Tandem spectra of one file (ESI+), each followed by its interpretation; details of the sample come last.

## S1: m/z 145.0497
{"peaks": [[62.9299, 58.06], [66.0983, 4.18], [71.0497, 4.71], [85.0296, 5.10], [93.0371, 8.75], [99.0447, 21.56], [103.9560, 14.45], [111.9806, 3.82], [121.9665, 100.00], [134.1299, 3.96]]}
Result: Composition C6H9O4+; not identified further. Some main peaks are unassigned, so the spectrum may be mixed. Retention time: 10.0 min.

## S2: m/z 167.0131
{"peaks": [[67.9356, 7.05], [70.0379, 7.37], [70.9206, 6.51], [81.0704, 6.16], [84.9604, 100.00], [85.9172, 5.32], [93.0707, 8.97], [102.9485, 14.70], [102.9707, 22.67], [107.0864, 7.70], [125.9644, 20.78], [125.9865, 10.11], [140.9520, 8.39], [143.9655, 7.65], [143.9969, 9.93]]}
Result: Reads as inorganic or metal-containing ion. Retention time: 10.4 min.

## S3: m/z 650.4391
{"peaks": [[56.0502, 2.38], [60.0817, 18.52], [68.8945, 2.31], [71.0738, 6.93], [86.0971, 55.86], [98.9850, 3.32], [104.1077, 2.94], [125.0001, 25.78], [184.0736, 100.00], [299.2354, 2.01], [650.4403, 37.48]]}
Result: Probably PC 25:1;O, C33H65NO9P, as [M]+. Retention time: 10.6 min.
Assigned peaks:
m/z 60.0817 C3H10N+
m/z 86.0971 C5H12N+
m/z 125.0001 C2H6O4P+
m/z 184.0736 C5H15NO4P+
m/z 650.4403 C33H65NO9P+ precursor

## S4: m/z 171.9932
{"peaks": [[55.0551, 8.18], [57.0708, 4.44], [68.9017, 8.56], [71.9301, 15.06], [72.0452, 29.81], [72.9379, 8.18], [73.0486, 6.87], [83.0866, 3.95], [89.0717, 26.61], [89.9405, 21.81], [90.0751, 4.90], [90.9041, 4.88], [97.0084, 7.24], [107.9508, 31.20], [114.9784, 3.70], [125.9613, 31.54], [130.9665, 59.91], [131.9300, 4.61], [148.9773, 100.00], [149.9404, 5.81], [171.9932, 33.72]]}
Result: Reads as inorganic or metal-containing ion. Retention time: 10.7 min.

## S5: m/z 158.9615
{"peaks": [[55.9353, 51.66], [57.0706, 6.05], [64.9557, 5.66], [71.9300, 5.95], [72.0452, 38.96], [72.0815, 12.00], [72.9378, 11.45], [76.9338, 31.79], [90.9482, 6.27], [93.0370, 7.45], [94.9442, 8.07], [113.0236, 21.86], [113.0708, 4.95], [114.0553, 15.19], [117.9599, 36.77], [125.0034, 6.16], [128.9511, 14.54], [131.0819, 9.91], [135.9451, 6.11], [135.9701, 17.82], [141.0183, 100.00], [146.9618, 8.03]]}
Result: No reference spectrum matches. Formula: undetermined. Precursor loses CH2O to 128.9511. Retention time: 10.7 min.

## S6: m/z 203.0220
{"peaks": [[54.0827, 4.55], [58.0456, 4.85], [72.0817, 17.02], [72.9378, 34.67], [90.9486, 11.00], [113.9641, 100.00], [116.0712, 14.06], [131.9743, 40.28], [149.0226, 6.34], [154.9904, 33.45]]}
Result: Reads as inorganic or metal-containing ion. Retention time: 11.1 min.

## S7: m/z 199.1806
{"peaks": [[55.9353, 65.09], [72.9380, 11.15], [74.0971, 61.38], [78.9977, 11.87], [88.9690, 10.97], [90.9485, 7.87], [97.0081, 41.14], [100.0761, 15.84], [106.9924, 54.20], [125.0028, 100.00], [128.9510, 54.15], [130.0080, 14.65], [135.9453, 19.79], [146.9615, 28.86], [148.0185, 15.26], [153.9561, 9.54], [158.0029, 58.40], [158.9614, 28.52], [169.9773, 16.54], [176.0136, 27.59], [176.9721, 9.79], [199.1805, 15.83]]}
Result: Best ion formula, uncertain: C11H23N2O+. This spectrum alone may not be enough to confirm it. Some main peaks are unassigned, so the spectrum may be mixed. Retention time: 11.4 min.

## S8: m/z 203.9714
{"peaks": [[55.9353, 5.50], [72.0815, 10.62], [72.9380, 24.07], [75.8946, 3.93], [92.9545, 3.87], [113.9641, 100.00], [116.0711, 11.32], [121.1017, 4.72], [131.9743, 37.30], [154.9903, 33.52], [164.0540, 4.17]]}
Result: Reads as inorganic or metal-containing ion. Retention time: 11.6 min.

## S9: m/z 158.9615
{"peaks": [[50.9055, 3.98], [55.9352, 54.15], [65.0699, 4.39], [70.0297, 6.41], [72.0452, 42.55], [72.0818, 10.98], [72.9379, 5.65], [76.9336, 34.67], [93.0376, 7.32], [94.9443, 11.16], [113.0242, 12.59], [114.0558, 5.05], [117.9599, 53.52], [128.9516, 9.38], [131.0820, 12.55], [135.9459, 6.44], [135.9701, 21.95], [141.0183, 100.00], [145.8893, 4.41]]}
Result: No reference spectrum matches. Formula: undetermined. Retention time: 11.8 min.

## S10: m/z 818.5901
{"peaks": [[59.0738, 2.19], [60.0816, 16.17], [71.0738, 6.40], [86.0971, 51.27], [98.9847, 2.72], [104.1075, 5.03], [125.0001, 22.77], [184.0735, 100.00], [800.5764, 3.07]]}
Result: A weak lead: PC 36:2;O2, C44H84NO10P, [M+H]+. Retention time: 12.3 min.
Assigned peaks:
m/z 60.0816 C3H10N+
m/z 86.0971 C5H12N+
m/z 104.1075 C5H14NO+
m/z 125.0001 C2H6O4P+
m/z 184.0735 C5H15NO4P+

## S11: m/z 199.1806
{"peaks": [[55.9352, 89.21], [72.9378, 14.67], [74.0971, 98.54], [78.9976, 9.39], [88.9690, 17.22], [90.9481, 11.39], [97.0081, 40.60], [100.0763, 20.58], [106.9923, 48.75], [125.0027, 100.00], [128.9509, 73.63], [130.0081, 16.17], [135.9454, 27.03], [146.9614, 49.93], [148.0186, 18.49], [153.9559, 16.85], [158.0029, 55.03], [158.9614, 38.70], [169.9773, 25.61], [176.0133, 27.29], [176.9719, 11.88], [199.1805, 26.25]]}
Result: Best ion formula, uncertain: C11H23N2O+. This spectrum alone may not be enough to confirm it. Some main peaks are unassigned, so the spectrum may be mixed. Retention time: 12.4 min.

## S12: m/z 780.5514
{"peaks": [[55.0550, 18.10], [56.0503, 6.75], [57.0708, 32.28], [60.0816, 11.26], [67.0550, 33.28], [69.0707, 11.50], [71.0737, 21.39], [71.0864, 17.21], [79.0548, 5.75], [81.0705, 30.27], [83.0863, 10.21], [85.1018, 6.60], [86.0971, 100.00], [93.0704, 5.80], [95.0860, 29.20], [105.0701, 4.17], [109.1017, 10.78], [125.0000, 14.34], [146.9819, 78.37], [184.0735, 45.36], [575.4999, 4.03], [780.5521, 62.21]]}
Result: Probably PC 34:2, C42H80NO8P, as [M+Na]+. This ion alone may not settle the call. Retention time: 12.4 min.
Assigned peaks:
m/z 55.0550 C4H7+
m/z 56.0503 C3H6N+
m/z 57.0708 C4H9+
m/z 60.0816 C3H10N+
m/z 67.0550 C5H7+
m/z 69.0707 C5H9+
m/z 71.0864 C5H11+
m/z 79.0548 C6H7+
m/z 81.0705 C6H9+
m/z 83.0863 C6H11+
m/z 85.1018 C6H13+
m/z 86.0971 C5H12N+
m/z 93.0704 C7H9+
m/z 95.0860 C7H11+
m/z 105.0701 C8H9+
m/z 109.1017 C8H13+
m/z 146.9819 C2H5NaO4P+
m/z 780.5521 C42H80NNaO8P+ precursor

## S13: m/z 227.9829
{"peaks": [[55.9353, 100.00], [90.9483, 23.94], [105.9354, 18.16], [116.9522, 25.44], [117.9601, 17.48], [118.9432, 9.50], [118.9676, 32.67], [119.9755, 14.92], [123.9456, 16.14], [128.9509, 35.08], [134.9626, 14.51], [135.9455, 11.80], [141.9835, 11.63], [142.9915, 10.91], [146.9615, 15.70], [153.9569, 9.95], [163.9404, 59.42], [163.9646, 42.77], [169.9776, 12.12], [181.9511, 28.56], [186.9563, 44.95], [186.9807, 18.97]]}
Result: Reads as inorganic or metal-containing ion. Retention time: 12.4 min.

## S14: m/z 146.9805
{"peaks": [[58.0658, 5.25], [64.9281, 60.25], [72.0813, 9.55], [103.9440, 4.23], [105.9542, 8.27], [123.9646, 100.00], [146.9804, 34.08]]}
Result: Reads as inorganic or metal-containing ion. Retention time: 12.6 min.

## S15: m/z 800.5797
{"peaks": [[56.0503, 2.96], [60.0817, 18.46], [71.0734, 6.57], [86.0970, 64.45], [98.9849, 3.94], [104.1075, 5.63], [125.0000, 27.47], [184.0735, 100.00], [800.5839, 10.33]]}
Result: Best ion formula, uncertain: C44H83NO9P+. Class: Glycerophospholipids. Retention time: 12.7 min.
Assigned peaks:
m/z 60.0817 C3H10N+
m/z 86.0970 C5H12N+
m/z 104.1075 C5H14NO+
m/z 125.0000 C2H6O4P+
m/z 184.0735 C5H15NO4P+
m/z 800.5839 C44H83NO9P+ precursor

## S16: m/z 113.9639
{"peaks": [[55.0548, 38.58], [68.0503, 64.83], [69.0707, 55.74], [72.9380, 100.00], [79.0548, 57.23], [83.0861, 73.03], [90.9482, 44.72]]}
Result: Probably not a sample metabolite as such: iron adduct ion, FeC2H4NO+. A better scan would help confirm this. Retention time: 12.9 min.

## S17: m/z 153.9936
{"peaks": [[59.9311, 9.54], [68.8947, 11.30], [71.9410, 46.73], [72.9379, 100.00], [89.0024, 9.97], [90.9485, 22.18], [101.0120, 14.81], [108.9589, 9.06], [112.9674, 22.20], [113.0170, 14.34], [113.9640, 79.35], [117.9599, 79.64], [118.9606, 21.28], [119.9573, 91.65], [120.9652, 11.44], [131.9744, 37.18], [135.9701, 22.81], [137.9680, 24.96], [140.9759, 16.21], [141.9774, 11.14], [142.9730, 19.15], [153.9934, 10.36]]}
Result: Reads as inorganic or metal-containing ion. Retention time: 13.0 min.

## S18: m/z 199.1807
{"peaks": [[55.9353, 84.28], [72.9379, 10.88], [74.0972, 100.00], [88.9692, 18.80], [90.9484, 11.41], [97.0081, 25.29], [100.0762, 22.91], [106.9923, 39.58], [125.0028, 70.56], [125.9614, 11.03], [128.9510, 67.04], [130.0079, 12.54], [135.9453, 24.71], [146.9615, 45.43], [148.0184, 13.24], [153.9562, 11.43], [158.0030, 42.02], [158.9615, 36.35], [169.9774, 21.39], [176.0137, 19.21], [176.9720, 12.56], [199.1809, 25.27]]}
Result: Best ion formula, uncertain: C11H23N2O+. This spectrum alone may not be enough to confirm it. Some main peaks are unassigned, so the spectrum may be mixed. Retention time: 13.0 min.

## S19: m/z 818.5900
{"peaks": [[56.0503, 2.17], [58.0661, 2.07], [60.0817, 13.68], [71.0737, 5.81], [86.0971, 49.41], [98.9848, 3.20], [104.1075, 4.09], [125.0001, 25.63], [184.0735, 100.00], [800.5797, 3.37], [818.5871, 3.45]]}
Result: A weak lead: PC 36:2;O2, C44H84NO10P, [M+H]+. Retention time: 13.0 min.
Assigned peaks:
m/z 60.0817 C3H10N+
m/z 86.0971 C5H12N+
m/z 104.1075 C5H14NO+
m/z 125.0001 C2H6O4P+
m/z 184.0735 C5H15NO4P+
m/z 818.5871 C44H85NO10P+ precursor

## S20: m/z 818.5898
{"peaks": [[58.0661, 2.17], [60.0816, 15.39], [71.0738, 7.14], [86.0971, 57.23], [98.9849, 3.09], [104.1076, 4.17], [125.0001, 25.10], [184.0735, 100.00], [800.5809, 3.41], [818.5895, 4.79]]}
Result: A weak lead: PC 36:2;O2, C44H84NO10P, [M+H]+. Retention time: 13.6 min.
Assigned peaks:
m/z 60.0816 C3H10N+
m/z 86.0971 C5H12N+
m/z 104.1076 C5H14NO+
m/z 125.0001 C2H6O4P+
m/z 184.0735 C5H15NO4P+
m/z 818.5895 C44H85NO10P+ precursor

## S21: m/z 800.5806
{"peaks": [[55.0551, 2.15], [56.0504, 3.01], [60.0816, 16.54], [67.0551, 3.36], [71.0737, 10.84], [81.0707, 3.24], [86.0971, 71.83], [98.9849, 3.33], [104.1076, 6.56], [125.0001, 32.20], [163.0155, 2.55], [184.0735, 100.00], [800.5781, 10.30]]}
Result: Best ion formula, uncertain: C44H83NO9P+. Class: Glycerophospholipids. Retention time: 13.7 min.
Assigned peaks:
m/z 60.0816 C3H10N+
m/z 86.0971 C5H12N+
m/z 104.1076 C5H14NO+
m/z 125.0001 C2H6O4P+
m/z 184.0735 C5H15NO4P+
m/z 800.5781 C44H83NO9P+ precursor

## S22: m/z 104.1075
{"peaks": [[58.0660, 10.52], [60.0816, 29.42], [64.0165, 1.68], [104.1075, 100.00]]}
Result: Best ion formula, uncertain: C5H14NO+. Possibly formed in the source. Retention time: 13.7 min.
Assigned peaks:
m/z 58.0660 C3H8N+
m/z 60.0816 C3H10N+
m/z 104.1075 C5H14NO+ precursor

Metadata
Instrument: Q Exactive
Run type: blank
Project: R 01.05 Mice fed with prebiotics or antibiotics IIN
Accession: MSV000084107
